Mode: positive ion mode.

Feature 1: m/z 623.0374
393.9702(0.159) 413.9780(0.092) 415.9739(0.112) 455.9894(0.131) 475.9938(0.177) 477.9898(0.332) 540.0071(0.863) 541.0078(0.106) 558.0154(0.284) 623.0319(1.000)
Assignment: Reads as inorganic or metal-containing ion. This scan alone may not settle the call. Confidence 0.76. Retention 0.0 min.

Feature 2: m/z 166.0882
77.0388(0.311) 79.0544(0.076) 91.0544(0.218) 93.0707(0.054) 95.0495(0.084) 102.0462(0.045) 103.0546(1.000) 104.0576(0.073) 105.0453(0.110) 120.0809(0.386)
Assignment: [M+H]+ of C9H11NO2; best candidate, uncertain: Phenylalanine, NC(Cc1ccccc1)C(=O)O. Confidence 0.67. Retention 0.5 min.
Structure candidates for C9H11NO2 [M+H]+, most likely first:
  67% Phenylalanine, NC(Cc1ccccc1)C(=O)O
  33% something else
Assigned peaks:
  77.0388 C6H5+ loss of C3H7NO2
  79.0544 C6H7+ loss of C3H5NO2
  91.0544 C7H7+ loss of C2H5NO2
  93.0707 C7H9+ loss of C2H3NO2
  95.0495 C6H7O+ loss of C3H5NO
  103.0546 C8H7+ loss of CH5NO2
  120.0809 C8H10N+ loss of CH2O2

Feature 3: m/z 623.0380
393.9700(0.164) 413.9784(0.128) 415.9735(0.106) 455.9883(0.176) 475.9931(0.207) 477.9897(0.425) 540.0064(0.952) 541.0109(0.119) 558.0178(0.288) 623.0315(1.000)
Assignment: Reads as inorganic or metal-containing ion. This scan alone may not settle the call. Confidence 0.76. Retention 0.6 min.

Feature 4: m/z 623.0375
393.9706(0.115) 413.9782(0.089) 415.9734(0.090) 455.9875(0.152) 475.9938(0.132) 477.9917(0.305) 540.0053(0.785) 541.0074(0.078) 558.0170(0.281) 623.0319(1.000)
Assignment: Reads as inorganic or metal-containing ion. This scan alone may not settle the call. Confidence 0.78. Retention 1.2 min.

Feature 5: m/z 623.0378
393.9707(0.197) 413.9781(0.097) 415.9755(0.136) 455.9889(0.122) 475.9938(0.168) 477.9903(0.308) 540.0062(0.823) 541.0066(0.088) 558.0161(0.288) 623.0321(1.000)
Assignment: Reads as inorganic or metal-containing ion. This scan alone may not settle the call. Confidence 0.78. Retention 1.7 min.

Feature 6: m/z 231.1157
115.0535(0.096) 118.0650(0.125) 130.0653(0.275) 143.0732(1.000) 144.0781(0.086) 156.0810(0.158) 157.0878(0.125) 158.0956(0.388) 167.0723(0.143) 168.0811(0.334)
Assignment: [M+H]+ of C13H14N2O2; best candidate, uncertain: Tetrahydroharman-3-carboxylic acid, CC1NC(C(=O)O)Cc2c1[nH]c1ccccc21. This scan alone may not settle the call. Confidence 0.50. Retention 2.0 min.
Structure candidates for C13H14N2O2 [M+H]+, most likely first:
  50% Tetrahydroharman-3-carboxylic acid, CC1NC(C(=O)O)Cc2c1[nH]c1ccccc21
  50% something else
Assigned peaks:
  115.0535 C9H7+
  118.0650 C8H8N+
  130.0653 C9H8N+
  156.0810 C11H10N+ loss of C2H5NO2
  158.0956 C11H12N+ loss of C2H3NO2
  168.0811 C12H10N+ loss of CH5NO2

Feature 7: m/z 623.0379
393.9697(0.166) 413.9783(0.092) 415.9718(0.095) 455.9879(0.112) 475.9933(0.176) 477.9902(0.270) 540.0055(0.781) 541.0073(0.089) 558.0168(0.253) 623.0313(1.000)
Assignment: Reads as inorganic or metal-containing ion. This scan alone may not settle the call. Confidence 0.77. Retention 2.2 min.

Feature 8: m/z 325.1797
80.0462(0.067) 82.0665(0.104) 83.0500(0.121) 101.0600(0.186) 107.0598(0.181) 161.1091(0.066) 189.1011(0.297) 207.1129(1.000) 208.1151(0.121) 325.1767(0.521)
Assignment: Best ion formula, uncertain: C16H25N2O5+. Confidence 0.67. Retention 2.3 min.
Assigned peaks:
  82.0665 C5H8N+
  83.0500 C5H7O+
  101.0600 C5H9O2+
  107.0598 C6H7N2+
  189.1011 C11H13N2O+
  207.1129 C11H15N2O2+
  325.1767 C16H25N2O5+ (precursor)

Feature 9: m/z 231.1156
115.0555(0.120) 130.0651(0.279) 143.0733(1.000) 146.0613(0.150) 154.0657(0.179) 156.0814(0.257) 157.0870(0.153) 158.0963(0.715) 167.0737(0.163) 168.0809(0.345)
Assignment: [M+H]+ of C13H14N2O2; a weak lead is Tetrahydroharman-3-carboxylic acid, CC1NC(C(=O)O)Cc2c1[nH]c1ccccc21 or something close to it. This scan alone may not settle the call. Confidence 0.59. Retention 2.5 min.
Structure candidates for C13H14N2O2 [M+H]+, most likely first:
  46% Tetrahydroharman-3-carboxylic acid, CC1NC(C(=O)O)Cc2c1[nH]c1ccccc21
  54% something else
Assigned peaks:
  115.0555 C9H7+
  130.0651 C9H8N+
  154.0657 C11H8N+ loss of C2H7NO2
  156.0814 C11H10N+ loss of C2H5NO2
  158.0963 C11H12N+ loss of C2H3NO2
  168.0809 C12H10N+ loss of CH5NO2

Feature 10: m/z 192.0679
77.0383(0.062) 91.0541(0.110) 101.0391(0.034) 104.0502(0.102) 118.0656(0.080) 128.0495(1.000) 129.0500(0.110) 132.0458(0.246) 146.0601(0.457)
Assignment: Reads as calcium adduct ion (CaC7H12N4+). Confidence 0.59. Retention 2.7 min.

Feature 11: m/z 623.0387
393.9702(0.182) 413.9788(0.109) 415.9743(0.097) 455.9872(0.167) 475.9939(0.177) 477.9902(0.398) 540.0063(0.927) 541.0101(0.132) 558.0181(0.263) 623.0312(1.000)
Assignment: Reads as inorganic or metal-containing ion. This scan alone may not settle the call. Confidence 0.74. Retention 2.7 min.

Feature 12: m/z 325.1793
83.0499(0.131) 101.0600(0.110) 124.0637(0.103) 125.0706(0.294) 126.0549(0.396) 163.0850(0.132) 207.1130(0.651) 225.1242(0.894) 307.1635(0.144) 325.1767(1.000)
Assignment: Ion C16H25N2O5+, likely [M+H]+ of C16H24N2O5; structure open. Confidence 0.74. Retention 2.7 min.
Assigned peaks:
  83.0499 C5H7O+
  101.0600 C5H9O2+
  125.0706 C6H9N2O+
  126.0549 C6H8NO2+
  163.0850 C9H11N2O+
  207.1130 C11H15N2O2+
  225.1242 C11H17N2O3+
  307.1635 C16H23N2O4+ loss of H2O
  325.1767 C16H25N2O5+ (precursor)

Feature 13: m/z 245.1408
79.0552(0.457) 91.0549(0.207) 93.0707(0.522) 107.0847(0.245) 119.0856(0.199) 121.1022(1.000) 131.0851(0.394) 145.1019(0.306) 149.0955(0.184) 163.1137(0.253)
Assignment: Best ion formula, uncertain: C12H21O5+. Confidence 0.76. Retention 3.0 min.
Assigned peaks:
  79.0552 C6H7+
  91.0549 C7H7+
  93.0707 C7H9+
  107.0847 C8H11+
  119.0856 C9H11+
  121.1022 C9H13+
  131.0851 C10H11+
  145.1019 C11H13+
  149.0955 C10H13O+ loss of C2H8O4

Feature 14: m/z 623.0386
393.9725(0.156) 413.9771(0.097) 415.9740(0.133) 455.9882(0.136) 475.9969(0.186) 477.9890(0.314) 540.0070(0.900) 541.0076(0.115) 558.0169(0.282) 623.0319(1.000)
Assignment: Reads as inorganic or metal-containing ion. This scan alone may not settle the call. Confidence 0.76. Retention 3.3 min.

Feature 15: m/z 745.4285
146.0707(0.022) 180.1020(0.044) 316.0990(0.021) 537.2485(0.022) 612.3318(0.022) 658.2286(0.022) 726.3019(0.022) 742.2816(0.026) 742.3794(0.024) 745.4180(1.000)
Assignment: Best ion formula, uncertain: C32H66NaO17+. This ion alone may not settle the call. Retention 3.6 min.

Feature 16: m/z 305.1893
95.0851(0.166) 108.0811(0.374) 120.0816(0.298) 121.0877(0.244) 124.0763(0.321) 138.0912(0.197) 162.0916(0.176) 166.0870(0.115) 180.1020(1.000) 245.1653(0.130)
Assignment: Best ion formula, uncertain: C17H25N2O3+. Confidence 0.66. Retention 3.7 min.
Assigned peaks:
  95.0851 C7H11+
  108.0811 C7H10N+
  120.0816 C8H10N+
  124.0763 C7H10NO+
  138.0912 C8H12NO+
  162.0916 C10H12NO+
  166.0870 C9H12NO2+
  180.1020 C10H14NO2+
  245.1653 C15H21N2O+ loss of C2H4O2

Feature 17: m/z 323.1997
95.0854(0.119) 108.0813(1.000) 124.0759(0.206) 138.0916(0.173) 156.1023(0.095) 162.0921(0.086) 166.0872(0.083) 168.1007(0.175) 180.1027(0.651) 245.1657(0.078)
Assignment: Best ion formula, uncertain: C17H27N2O4+. Confidence 0.64. Retention 3.7 min.
Assigned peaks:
  95.0854 C7H11+
  108.0813 C7H10N+
  124.0759 C7H10NO+
  138.0916 C8H12NO+
  156.1023 C8H14NO2+
  162.0921 C10H12NO+
  166.0872 C9H12NO2+
  168.1007 C9H14NO2+
  180.1027 C10H14NO2+
  245.1657 C15H21N2O+ loss of C2H6O3

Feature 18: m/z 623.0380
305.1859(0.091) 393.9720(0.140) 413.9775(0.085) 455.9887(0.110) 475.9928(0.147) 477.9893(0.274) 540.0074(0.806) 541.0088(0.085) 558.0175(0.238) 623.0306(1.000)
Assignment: Reads as inorganic or metal-containing ion. This scan alone may not settle the call. Confidence 0.75. Retention 3.8 min.

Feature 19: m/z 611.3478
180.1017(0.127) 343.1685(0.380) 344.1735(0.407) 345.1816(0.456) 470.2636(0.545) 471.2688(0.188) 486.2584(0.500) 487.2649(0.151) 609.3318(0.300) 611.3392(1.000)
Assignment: Ion C33H47N4O7+, likely [M+H]+ of C33H46N4O7; structure open. Likely class: Tetrapyrroles and derivatives. This scan alone may not settle the call. Confidence 0.80. Retention 3.8 min.
Assigned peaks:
  180.1017 C10H14NO2+
  343.1685 C24H23O2+
  344.1735 C22H22N3O+
  487.2649 C28H39O7+

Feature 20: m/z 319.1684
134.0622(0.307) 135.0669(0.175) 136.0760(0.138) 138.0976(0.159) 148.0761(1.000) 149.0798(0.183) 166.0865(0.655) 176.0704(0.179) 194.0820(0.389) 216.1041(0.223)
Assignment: Ion C17H23N2O4+, likely [M+H]+ of C17H22N2O4; structure open. This scan alone may not settle the call. Confidence 0.78. Retention 3.8 min.
Assigned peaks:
  136.0760 C8H10NO+
  148.0761 C9H10NO+
  166.0865 C9H12NO2+
  176.0704 C10H10NO2+
  194.0820 C10H12NO3+

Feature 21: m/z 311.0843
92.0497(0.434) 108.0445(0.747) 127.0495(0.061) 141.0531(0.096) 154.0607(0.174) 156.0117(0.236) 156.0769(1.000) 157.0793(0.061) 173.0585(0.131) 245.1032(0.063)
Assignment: [M+H]+ of C12H14N4O4S; best candidate, uncertain: Sulfadimethoxine, COc1cc(NS(=O)(=O)c2ccc(N)cc2)nc(OC)n1. Likely class: Benzene and substituted derivatives. This scan alone may not settle the call. Confidence 0.68. Retention 3.9 min.
Structure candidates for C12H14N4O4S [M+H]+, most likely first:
  68% Sulfadimethoxine, COc1cc(NS(=O)(=O)c2ccc(N)cc2)nc(OC)n1
  7% Sulfadoxine, COc1ncnc(NS(=O)(=O)c2ccc(N)cc2)c1OC
  5% sulphamoprine, COc1cc(OC)nc(NS(=O)(=O)c2ccc(N)cc2)n1
  20% something else
Assigned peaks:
  92.0497 C6H6N+
  108.0445 C6H6NO+
  127.0495 C5H7N2O2+
  141.0531 C7H9O3+
  154.0607 C6H8N3O2+
  156.0117 C6H6NO2S+
  156.0769 C6H10N3O2+
  245.1032 C12H13N4O2+ loss of H2O2S

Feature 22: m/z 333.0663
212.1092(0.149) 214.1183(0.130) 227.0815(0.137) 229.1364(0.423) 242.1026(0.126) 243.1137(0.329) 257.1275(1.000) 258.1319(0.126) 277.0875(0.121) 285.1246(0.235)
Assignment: Ion formula C12H14N4NaO4S+; adduct and structure open. This ion alone may not settle the call. Much of the strong signal is not assigned to this ion. Retention 3.9 min.

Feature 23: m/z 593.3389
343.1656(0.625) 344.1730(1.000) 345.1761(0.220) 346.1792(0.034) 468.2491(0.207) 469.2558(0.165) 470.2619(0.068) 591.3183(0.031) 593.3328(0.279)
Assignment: Ion C33H45N4O6+, likely [M+H]+ of C33H44N4O6; structure open. Confidence 0.88. Retention 4.1 min.
Structure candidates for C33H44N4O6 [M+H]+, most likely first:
  12% CCC1=C(C)C(=O)NC1CC1=NC(=Cc2[nH]c(CC3NC(=O)C(CC)C3C)c(C)c2CCC(=O)O)C(CCC(=O)O)=C1C (in silico)
  4% CCC=C(C)C(Cc1[nH]c(C=C2N=C(CC3NC(=O)C(C)=C3CC)C(C)=C2CCC(=O)O)c(CCC(=O)O)c1C)NC=O
  84% something else
Assigned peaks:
  344.1730 C22H22N3O+
  469.2558 C28H37O6+
  593.3328 C33H45N4O6+ (precursor)

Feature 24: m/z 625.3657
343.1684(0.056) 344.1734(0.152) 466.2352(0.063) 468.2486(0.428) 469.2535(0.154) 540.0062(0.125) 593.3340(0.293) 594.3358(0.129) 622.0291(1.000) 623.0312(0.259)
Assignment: Ion C34H49N4O7+, likely [M+H]+ of C34H48N4O7; structure open. Much of the strong signal is not assigned to this ion. Retention 4.1 min.

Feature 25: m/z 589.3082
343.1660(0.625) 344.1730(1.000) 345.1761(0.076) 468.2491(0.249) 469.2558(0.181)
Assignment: Ion C33H41N4O6+, likely [M+H]+ of C33H40N4O6; structure open. This scan alone may not settle the call. Confidence 0.80. Retention 4.1 min.
Structure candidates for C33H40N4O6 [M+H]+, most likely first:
  42% C=CC1=C(C)C(CC2=NC(=Cc3[nH]c(CC4NC(=O)C(C)=C4CC)c(C)c3CCC(=O)O)C(CCC(=O)O)=C2C)NC1=O
  58% something else
Assigned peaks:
  344.1730 C22H22N3O+

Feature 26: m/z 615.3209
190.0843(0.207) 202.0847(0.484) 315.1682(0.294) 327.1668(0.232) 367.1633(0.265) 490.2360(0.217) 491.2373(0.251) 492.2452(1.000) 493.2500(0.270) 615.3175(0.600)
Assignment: [M+Na]+ of C33H44N4O6; best candidate, uncertain: Urobilinogen, CCC1=C(C)C(Cc2[nH]c(Cc3[nH]c(CC4NC(=O)C(C)=C4CC)c(C)c3CCC(=O)O)c(CCC(=O)O)c2C)NC1=O. Likely class: Tetrapyrroles and derivatives. Confidence 0.52. Retention 4.1 min.
Structure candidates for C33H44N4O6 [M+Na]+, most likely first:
  52% Urobilinogen, CCC1=C(C)C(Cc2[nH]c(Cc3[nH]c(CC4NC(=O)C(C)=C4CC)c(C)c3CCC(=O)O)c(CCC(=O)O)c2C)NC1=O
  7% CCC1=C(C)C(Cc2[nH]c(Cc3[nH]c(CC4NC(=O)C(CC)=C4C)c(C)c3CCC(=O)O)c(CCC(=O)O)c2C)NC1=O
  41% something else

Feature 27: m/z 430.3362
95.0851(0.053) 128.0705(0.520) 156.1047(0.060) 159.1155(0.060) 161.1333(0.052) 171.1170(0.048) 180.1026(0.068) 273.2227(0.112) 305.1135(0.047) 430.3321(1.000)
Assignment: Best ion formula, uncertain: C27H44NO3+. This scan alone may not settle the call. Confidence 0.81. Retention 4.2 min.
Assigned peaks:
  95.0851 C7H11+
  128.0705 C6H10NO2+
  159.1155 C12H15+
  161.1333 C12H17+
  171.1170 C13H15+
  180.1026 C10H14NO2+
  273.2227 C19H29O+
  430.3321 C27H44NO3+ (precursor)

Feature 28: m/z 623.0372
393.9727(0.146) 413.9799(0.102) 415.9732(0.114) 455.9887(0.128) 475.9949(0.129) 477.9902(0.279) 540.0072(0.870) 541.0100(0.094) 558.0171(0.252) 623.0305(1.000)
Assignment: Reads as inorganic or metal-containing ion. This scan alone may not settle the call. Confidence 0.78. Retention 4.3 min.

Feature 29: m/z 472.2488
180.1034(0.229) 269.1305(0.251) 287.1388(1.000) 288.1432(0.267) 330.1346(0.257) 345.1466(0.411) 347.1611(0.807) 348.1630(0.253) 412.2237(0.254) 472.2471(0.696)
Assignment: Ion C25H34N3O6+, likely [M+H]+ of C25H33N3O6; structure open. Likely class: Tetrapyrroles and derivatives. Confidence 0.90. Retention 4.3 min.
Assigned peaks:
  287.1388 C16H19N2O3+
  330.1346 C18H20NO5+
  412.2237 C23H30N3O4+ loss of C2H4O2
  472.2471 C25H34N3O6+ (precursor)

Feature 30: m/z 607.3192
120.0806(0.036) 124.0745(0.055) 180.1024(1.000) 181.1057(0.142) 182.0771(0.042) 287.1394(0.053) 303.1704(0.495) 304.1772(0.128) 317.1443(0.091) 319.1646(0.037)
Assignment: Ion C33H43N4O7+, likely [M+H]+ of C33H42N4O7; structure open. Likely class: Tetrapyrroles and derivatives. Confidence 0.87. Retention 4.4 min.
Assigned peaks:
  124.0745 C7H10NO+
  180.1024 C10H14NO2+
  182.0771 C4H12N3O5+

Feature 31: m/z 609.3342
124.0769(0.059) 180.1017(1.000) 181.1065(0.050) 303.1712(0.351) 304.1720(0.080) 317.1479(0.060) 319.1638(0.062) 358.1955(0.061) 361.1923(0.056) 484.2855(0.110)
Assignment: Best ion formula, uncertain: C33H45N4O7+. Confidence 0.70. Retention 4.4 min.
Structure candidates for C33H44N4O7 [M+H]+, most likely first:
  19% CCC1=C(C)C(Cc2[nH]c(Cc3[nH]c(CC4NC(=O)C(C)=C4CCO)c(C)c3CCC(=O)O)c(CCC(=O)O)c2C)NC1=O
  81% something else
Assigned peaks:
  124.0769 C7H10NO+
  180.1017 C10H14NO2+
  317.1479 C17H21N2O4+
  484.2855 C32H38NO3+

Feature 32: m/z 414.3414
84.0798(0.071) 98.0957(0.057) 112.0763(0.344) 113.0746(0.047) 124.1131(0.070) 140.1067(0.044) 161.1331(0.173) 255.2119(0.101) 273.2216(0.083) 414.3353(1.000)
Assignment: Best ion formula, uncertain: C27H44NO2+. This scan alone may not settle the call. Confidence 0.81. Retention 4.5 min.
Structure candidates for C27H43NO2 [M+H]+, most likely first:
  9% CC(C)CCCC(C)C1CCC2C3CC(=O)C4=CC(=NO)CCC4(C)C3CCC12C
  9% CC(CN1CCCC(=O)C1)C1CCC2C3CC=C4CC(O)CCC4(C)C3CCC12C
  6% CC(C)CCCC(C)C1CCC2C3CC(=O)C4=CNC(=O)CCC4(C)C3CCC12C
  4% CC(CC1CCN(C)C1=O)C1CCC2C3CC=C4CC(O)CCC4(C)C3CCC12C
  3% CC(CN1CCC(=O)CC1)C1CCC2C3CC=C4CC(O)CCC4(C)C3CCC12C
  69% something else
Assigned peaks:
  84.0798 C5H10N+
  98.0957 C6H12N+
  112.0763 C6H10NO+
  124.1131 C8H14N+
  140.1067 C8H14NO+
  161.1331 C12H17+
  255.2119 C19H27+
  273.2216 C19H29O+
  414.3353 C27H44NO2+ (precursor)

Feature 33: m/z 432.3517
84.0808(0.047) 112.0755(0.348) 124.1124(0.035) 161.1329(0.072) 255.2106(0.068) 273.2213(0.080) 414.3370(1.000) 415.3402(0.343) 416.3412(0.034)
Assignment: Best ion formula, uncertain: C27H46NO3+. This scan alone may not settle the call. Confidence 0.67. Retention 4.5 min.
Structure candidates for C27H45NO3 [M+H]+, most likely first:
  27% CC(C)NC(=O)CCC(C)C1CCC2C3CCC4CC(O)CCC4(C)C3CC(=O)C12C
  4% CC(C)NC1CC2C3CCC(C(C)CCC(=O)O)C3(C)CCC2C2(C)CCC(=O)CC12
  3% CC(C)NC1CCC2(C)C(CC(=O)C3C2CCC2(C)C(C(C)CCC(=O)O)CCC32)C1
  66% something else
Assigned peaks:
  84.0808 C5H10N+
  112.0755 C6H10NO+
  161.1329 C12H17+
  255.2106 C19H27+
  273.2213 C19H29O+
  414.3370 C27H44NO2+ loss of H2O

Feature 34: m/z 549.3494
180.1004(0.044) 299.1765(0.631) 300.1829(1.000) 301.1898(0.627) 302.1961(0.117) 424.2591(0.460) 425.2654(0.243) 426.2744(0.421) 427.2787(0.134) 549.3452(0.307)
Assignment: Ion C32H45N4O4+, likely [M+H]+ of C32H44N4O4; structure open. Likely class: Tetrapyrroles and derivatives. This scan alone may not settle the call. Confidence 0.87. Retention 4.6 min.
Assigned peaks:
  180.1004 C10H14NO2+
  425.2654 C27H37O4+
  549.3452 C32H45N4O4+ (precursor)

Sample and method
Sample origin: Homo sapiens
MS platform: maXis
Preparation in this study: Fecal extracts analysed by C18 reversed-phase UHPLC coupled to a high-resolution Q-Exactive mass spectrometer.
Material: feces
Clinical group: Crohn's disease
Data set: IBD Severity Part 2 Human Samples
